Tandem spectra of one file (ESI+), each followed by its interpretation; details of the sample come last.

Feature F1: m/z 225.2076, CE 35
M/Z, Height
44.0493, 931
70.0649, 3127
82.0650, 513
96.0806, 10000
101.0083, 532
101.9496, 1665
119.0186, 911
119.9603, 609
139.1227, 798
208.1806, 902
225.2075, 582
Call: Ion C12H25N4+, likely [M+H]+ of C12H24N4; structure open. RT 10.3 min.
Fragment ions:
44.0493 = C2H6N+ loss of C10H19N3
70.0649 = C4H8N+ loss of C8H17N3
82.0650 = C5H8N+ loss of C7H17N3
96.0806 = C6H10N+ loss of C6H15N3
139.1227 = C8H15N2+ loss of C4H10N2
208.1806 = C12H22N3+ loss of NH3
225.2075 = C12H25N4+ (precursor)
Candidates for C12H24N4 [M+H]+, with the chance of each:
CC1CC2NC(C)NC3NC(C)CC(N1)C23 0.18
5,12-dimethyl-1,4,8,11-tetrazacyclotetradeca-4,11-diene, CC1=NCCNCCC(C)=NCCNCC1 0.08
CC1CC2NC(C)CC3NC(C)CC(N1)N32 0.07
something else 0.67

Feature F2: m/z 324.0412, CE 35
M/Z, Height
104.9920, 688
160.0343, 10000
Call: Candidate ion formulas, none certain: C9H15N3O6PS+ (75% of fragment height). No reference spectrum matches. RT 10.5 min.

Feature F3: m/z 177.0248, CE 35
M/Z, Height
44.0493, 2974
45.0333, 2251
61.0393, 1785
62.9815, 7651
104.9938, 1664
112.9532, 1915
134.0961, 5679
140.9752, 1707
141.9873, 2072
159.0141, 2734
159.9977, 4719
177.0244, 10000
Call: Precursor loses NH3 to 159.9977, H2O to 159.0141, H2O + NH3 to 141.9873. No confident formula. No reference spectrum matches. RT 12.0 min.

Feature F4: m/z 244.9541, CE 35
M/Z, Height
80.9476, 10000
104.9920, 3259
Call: Reads as salt cluster ion (C4H6O4ClNa4+). RT 10.5 min.

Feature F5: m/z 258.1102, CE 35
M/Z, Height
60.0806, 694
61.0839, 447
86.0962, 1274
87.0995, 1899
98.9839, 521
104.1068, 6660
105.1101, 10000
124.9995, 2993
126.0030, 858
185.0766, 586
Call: Composition C8H21NO6P+; not identified further. Some main peaks are unassigned, so the spectrum may be mixed. RT 11.8 min.

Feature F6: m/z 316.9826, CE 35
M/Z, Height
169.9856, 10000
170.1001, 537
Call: Likely inorganic or metal-containing ion. RT 10.6 min.

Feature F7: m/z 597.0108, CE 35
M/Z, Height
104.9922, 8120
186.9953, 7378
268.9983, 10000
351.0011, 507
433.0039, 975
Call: Reads as salt cluster ion (C14H21O14Na8+). RT 10.6 min.

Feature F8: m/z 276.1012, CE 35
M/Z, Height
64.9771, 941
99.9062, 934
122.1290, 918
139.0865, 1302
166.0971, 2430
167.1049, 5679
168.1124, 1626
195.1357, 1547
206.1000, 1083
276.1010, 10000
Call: Candidate ion formulas, none certain: C10H18N3O4S+ (66% of fragment height). The first would be C10H17N3O4S as [M+H]+. Assuming C10H18N3O4S+: peaks explained: 168.1124 C8H14N3O+, 166.0971 C8H12N3O+, 139.0865 C7H11N2O+. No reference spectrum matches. RT 10.3 min.

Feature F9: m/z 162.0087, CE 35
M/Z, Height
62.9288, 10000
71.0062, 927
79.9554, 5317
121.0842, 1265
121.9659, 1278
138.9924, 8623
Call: Likely inorganic or metal-containing ion. RT 10.1 min.

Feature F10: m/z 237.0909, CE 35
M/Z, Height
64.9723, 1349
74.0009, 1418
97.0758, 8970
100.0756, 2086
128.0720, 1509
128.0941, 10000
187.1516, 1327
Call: Fragments with one fitting formula: 100.0756 C5H10NO+, 97.0758 C5H9N2+. No confident formula. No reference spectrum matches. RT 10.9 min.

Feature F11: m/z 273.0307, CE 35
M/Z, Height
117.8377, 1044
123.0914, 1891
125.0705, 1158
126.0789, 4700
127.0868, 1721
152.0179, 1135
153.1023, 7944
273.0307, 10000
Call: No confident formula. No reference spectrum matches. RT 10.3 min.

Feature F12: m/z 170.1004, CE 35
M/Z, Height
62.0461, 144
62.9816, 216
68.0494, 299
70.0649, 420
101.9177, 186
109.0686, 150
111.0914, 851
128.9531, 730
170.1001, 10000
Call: Fragments with one fitting formula: 70.0649 C4H8N+, 68.0494 C4H6N+. Possible markers: 70.0649 (proline immonium). No confident formula. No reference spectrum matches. RT 10.4 min.

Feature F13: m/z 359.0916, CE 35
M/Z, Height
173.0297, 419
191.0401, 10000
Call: No confident formula. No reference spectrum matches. RT 11.9 min.

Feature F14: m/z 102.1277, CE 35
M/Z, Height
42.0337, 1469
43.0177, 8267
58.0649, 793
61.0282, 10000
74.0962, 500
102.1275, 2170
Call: Ion formula probably C6H16N+. The call may need more than this one scan. Some main peaks are unassigned, so the spectrum may be mixed. RT 10.7 min.

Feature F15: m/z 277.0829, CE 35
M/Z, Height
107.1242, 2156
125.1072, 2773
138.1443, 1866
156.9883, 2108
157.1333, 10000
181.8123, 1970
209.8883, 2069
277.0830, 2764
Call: No confident formula. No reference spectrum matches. RT 12.0 min.

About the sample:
Sample origin: Homo sapiens
Mass spectrometer: Thermo Orbitrap Fusion Lumos Tribrid
Treatment: rapamycin (mTOR inhibitor)
Method: HILIC positive mode
Material: CAR-T cells
Health: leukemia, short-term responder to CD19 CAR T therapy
Run details: outcome: Short term responders
Data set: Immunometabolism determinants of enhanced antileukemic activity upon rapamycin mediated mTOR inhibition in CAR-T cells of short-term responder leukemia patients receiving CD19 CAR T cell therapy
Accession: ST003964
